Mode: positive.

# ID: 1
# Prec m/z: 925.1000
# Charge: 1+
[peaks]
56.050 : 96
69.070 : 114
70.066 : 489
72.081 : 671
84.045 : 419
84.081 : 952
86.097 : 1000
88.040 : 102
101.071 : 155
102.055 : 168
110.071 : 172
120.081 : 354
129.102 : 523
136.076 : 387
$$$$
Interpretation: Small ions: 136.076 C8H10NO+, 120.081 C8H10N+, 110.071 C5H8N3+, 102.055 C4H8NO2+, 101.071 C4H9N2O+, 88.040 C3H6NO2+, 86.097 C5H12N+, 84.081 C5H10N+, 84.045 C4H6NO+, 72.081 C4H10N+, 70.066 C4H8N+, 69.070 C5H9+, 56.050 C3H6N+. Possible markers: 136.076 (tyrosine immonium), 120.081 (phenylalanine immonium), 110.071 (histidine immonium). RT = 267 s

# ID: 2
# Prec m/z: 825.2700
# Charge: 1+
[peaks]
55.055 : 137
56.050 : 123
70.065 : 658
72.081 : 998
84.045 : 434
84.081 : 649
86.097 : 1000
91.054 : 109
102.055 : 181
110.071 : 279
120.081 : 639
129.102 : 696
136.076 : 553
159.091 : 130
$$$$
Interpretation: Small ions: 159.091 C10H11N2+, 136.076 C8H10NO+, 120.081 C8H10N+, 110.071 C5H8N3+, 102.055 C4H8NO2+, 91.054 C7H7+, 86.097 C5H12N+, 84.081 C5H10N+, 84.045 C4H6NO+, 72.081 C4H10N+, 70.065 C4H8N+, 56.050 C3H6N+, 55.055 C4H7+. Possible markers: 136.076 (tyrosine immonium), 120.081 (phenylalanine immonium), 110.071 (histidine immonium). RT = 274 s

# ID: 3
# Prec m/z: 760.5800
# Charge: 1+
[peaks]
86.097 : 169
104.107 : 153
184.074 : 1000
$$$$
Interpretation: Small ions: 104.107 C5H14NO+, 86.097 C5H12N+. Possible markers: 104.107 (choline). RT = 385 s

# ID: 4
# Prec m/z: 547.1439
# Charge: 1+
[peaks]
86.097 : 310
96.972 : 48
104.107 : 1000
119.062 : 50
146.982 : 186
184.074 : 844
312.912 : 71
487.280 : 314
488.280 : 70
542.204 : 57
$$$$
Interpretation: Small ions: 104.107 C5H14NO+, 86.097 C5H12N+. Possible markers: 104.107 (choline). RT = 447 s

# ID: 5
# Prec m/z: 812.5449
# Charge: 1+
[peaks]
86.096 : 146 = C5H12N+
125.000 : 59 = C2H6O4P+
184.074 : 1000 = C5H15NO4P+
185.077 : 114
341.306 : 45 = C21H41O3+
$$$$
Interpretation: Best ion formula, uncertain: C44H79NO10P+. A better scan would help confirm this. RT = 518 s

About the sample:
Organism or sample type: Mus musculus
Instrument: Q Exactive
This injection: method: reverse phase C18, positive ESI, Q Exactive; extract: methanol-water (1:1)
Title: ABX 3D Mouse Plates 1-16
